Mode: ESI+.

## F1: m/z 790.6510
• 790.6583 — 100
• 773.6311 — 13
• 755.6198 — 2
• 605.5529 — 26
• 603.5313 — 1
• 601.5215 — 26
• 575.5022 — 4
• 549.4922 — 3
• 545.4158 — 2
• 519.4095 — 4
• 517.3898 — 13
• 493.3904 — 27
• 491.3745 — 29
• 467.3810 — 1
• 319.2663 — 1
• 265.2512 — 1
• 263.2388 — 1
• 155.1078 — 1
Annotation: Best ion formula, uncertain: C48H88NO7+. RT = 491 s.
Peak formulas, by exact mass: 263.2388 = C18H31O+; 491.3745 = C30H51O5+; 493.3904 = C30H53O5+; 517.3898 = C32H53O5+; 549.4922 = C35H65O4+; 575.5022 = C37H67O4+; 601.5215 = C39H69O4+; 605.5529 = C39H73O4+; 755.6198 = C48H83O6+ loss of H2O + NH3; 773.6311 = C48H85O7+ loss of NH3; 790.6583 = C48H88NO7+ precursor

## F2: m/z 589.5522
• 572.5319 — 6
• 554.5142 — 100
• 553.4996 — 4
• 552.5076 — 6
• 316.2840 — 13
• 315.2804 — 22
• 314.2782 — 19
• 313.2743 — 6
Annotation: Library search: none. Candidate ion formulas, none certain: C34H73N2O5+ (score 0.18, explains 62%). Losses from the precursor: H2O + NH3 to 554.5142. RT = 472 s

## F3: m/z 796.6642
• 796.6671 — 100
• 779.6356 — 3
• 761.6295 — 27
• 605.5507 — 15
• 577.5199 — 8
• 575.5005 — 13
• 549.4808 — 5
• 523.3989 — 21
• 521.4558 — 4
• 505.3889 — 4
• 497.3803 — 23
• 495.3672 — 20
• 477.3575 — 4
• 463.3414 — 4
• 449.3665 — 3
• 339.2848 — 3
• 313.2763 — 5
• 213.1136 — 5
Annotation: Best ion formula, uncertain: C47H90NO8+. RT = 474 s.
Peak formulas, by exact mass: 213.1136 = C11H17O4+; 495.3672 = C29H51O6+; 521.4558 = C33H61O4+; 523.3989 = C31H55O6+; 577.5199 = C37H69O4+; 605.5507 = C39H73O4+; 761.6295 = C47H85O7+ loss of H2O + NH3; 796.6671 = C47H90NO8+ precursor

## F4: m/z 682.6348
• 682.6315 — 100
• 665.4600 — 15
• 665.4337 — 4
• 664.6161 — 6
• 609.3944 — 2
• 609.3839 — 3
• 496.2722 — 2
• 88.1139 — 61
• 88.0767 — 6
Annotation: Composition C42H84NO5+; not identified further. RT = 475 s

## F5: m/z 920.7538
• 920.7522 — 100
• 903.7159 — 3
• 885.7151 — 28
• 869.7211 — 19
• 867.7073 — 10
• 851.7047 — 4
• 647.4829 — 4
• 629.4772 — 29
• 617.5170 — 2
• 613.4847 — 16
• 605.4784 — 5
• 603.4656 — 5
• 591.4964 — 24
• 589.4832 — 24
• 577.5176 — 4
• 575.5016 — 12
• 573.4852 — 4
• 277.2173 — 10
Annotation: Best ion formula, uncertain: C55H102NO9+. RT = 476 s.
Peak formulas, by exact mass: 277.2173 = C18H29O2+; 575.5016 = C37H67O4+; 577.5176 = C37H69O4+; 589.4832 = C37H65O5+; 591.4964 = C37H67O5+; 603.4656 = C37H63O6+; 605.4784 = C37H65O6+; 617.5170 = C39H69O5+; 851.7047 = C54H93NO6+•; 867.7073 = C55H95O7+ loss of 2 H2O + NH3; 885.7151 = C55H97O8+ loss of H2O + NH3; 920.7522 = C55H102NO9+ precursor

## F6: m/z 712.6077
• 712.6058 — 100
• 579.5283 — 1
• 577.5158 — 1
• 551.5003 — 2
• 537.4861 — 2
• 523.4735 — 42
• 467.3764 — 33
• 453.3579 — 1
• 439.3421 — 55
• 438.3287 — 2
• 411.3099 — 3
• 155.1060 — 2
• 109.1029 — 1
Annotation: Best ion formula, uncertain: C42H82NO7+. RT = 473 s.
Peak formulas, by exact mass: 411.3099 = C24H43O5+; 439.3421 = C26H47O5+; 467.3764 = C28H51O5+; 523.4735 = C33H63O4+; 712.6058 = C42H82NO7+ precursor

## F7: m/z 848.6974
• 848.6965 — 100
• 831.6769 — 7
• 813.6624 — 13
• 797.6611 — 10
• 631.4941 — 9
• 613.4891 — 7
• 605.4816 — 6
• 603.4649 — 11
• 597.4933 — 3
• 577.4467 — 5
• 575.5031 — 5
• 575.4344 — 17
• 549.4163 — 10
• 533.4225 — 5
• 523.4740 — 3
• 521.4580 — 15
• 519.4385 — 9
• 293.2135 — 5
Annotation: Best ion formula, uncertain: C51H94NO8+. RT = 491 s.
Peak formulas, by exact mass: 293.2135 = C18H29O3+; 521.4580 = C33H61O4+; 523.4740 = C33H63O4+; 533.4225 = C33H57O5+; 549.4163 = C33H57O6+; 575.4344 = C35H59O6+; 575.5031 = C37H67O4+; 577.4467 = C35H61O6+; 603.4649 = C37H63O6+; 605.4816 = C37H65O6+; 631.4941 = C39H67O6+; 813.6624 = C51H89O7+ loss of H2O + NH3; 831.6769 = C51H91O8+ loss of NH3; 848.6965 = C51H94NO8+ precursor

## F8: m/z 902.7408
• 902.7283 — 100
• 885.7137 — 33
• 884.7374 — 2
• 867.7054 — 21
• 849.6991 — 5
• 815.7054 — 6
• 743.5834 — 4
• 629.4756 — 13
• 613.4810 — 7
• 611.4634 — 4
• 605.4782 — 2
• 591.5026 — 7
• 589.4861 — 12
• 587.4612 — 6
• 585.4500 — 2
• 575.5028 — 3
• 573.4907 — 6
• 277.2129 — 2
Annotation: Best ion formula, uncertain: C55H100NO8+. Likely class: Glycerolipids. RT = 486 s.
Peak formulas, by exact mass: 573.4907 = C37H65O4+; 575.5028 = C37H67O4+; 585.4500 = C37H61O5+; 589.4861 = C37H65O5+; 591.5026 = C37H67O5+; 605.4782 = C37H65O6+; 613.4810 = C39H65O5+; 629.4756 = C39H65O6+; 743.5834 = C46H79O7+; 815.7054 = C51H93NO6+•; 849.6991 = C55H93O6+ loss of 2 H2O + NH3; 867.7054 = C55H95O7+ loss of H2O + NH3; 884.7374 = C55H98NO7+ loss of H2O

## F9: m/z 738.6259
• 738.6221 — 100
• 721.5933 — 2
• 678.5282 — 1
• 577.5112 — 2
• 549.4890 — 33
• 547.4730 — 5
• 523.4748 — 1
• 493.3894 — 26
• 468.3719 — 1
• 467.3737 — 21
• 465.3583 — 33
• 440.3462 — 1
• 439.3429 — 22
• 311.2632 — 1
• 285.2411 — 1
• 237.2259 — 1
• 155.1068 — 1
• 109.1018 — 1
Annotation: Best ion formula, uncertain: C44H84NO7+. RT = 473 s.
Peak formulas, by exact mass: 439.3429 = C26H47O5+; 465.3583 = C28H49O5+; 467.3737 = C28H51O5+; 493.3894 = C30H53O5+; 523.4748 = C33H63O4+; 547.4730 = C35H63O4+; 549.4890 = C35H65O4+; 738.6221 = C44H84NO7+ precursor

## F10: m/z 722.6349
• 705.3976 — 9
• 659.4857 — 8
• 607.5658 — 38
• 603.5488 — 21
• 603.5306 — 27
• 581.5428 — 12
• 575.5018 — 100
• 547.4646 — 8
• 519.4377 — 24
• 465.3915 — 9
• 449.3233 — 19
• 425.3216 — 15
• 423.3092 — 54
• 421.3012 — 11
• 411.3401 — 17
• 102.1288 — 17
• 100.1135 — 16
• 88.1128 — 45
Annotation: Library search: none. No formula scored well. Small ions: 102.1288 C6H16N+, 88.1128 C5H14N+. RT = 481 s

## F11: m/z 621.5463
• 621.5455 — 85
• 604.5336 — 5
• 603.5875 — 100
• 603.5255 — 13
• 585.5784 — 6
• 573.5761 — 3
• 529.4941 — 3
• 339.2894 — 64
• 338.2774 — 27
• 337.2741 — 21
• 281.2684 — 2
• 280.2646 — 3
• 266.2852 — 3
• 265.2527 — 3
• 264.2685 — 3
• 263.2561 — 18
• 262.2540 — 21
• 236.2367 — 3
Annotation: Best ion formula, uncertain: C39H73O5+. Much of the strong signal is not assigned to this ion. RT = 480 s

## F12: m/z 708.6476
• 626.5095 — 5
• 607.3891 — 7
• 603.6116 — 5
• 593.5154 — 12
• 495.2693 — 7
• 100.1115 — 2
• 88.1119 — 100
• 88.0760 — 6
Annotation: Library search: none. Candidate ion formulas, none certain: C44H86NO5+ (score 0.60, explains 72%). If C44H86NO5+: main product ions: 603.6116 C41H79O2+, 593.5154 C37H69O5+. RT = 484 s

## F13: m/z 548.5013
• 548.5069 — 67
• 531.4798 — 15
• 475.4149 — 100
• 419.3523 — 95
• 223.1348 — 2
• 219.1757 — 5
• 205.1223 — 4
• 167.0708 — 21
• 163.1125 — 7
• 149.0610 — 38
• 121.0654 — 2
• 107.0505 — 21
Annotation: [M+NH4]+ of C35H62O3; probably Irganox 1076, CCCCCCCCCCCCCCCCCCOC(=O)CCc1cc(C(C)(C)C)c(O)c(C(C)(C)C)c1 or a near isomer. RT = 490 s.
Possible structures for C35H62O3 [M+NH4]+ (probability): Irganox 1076, CCCCCCCCCCCCCCCCCCOC(=O)CCc1cc(C(C)(C)C)c(O)c(C(C)(C)C)c1: 39%; octadecyl 3-(2,3-ditert-butyl-4-hydroxyphenyl)propanoate, CCCCCCCCCCCCCCCCCCOC(=O)CCc1ccc(O)c(C(C)(C)C)c1C(C)(C)C: 3%; other: 58%
Peak formulas, by exact mass: 149.0610 = C9H9O2+; 163.1125 = C11H15O+; 167.0708 = C9H11O3+; 205.1223 = C13H17O2+; 219.1757 = C15H23O+; 419.3523 = C27H47O3+; 475.4149 = C31H55O3+ loss of C4H11N; 531.4798 = C35H63O3+ loss of NH3; 548.5069 = C35H66NO3+ precursor

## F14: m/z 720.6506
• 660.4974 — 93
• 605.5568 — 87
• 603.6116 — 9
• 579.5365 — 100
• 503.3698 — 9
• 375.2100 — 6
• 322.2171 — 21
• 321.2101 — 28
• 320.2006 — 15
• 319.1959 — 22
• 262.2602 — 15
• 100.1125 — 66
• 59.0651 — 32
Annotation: [M+H]+ of C45H85NO5; probably CCCCCCCCC=CCCCCCCCC(=O)OCC(COCCN(CC)CC)OC(=O)CCCCCCCC=CCCCCCCCC or a near isomer. RT = 484 s.
Possible structures for C45H85NO5 [M+H]+ (probability): CCCCCCCCC=CCCCCCCCC(=O)OCC(COCCN(CC)CC)OC(=O)CCCCCCCC=CCCCCCCCC: 71%; other: 29%
Peak formulas, by exact mass: 100.1125 = C6H14N+; 579.5365 = C37H71O4+; 603.6116 = C41H79O2+; 605.5568 = C42H71NO+•

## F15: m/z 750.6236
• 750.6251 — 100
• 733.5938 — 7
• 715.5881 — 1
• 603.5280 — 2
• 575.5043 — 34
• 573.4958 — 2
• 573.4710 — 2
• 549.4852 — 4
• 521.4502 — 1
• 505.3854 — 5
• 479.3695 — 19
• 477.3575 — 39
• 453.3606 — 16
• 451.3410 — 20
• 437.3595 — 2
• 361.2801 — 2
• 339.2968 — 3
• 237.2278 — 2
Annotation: Best ion formula, uncertain: C45H84NO7+. RT = 473 s.
Peak formulas, by exact mass: 451.3410 = C27H47O5+; 453.3606 = C27H49O5+; 477.3575 = C29H49O5+; 573.4710 = C33H65O7+; 575.5043 = C37H67O4+; 750.6251 = C45H84NO7+ precursor

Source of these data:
Method: positive ion mode
Run type: pooled QC
Data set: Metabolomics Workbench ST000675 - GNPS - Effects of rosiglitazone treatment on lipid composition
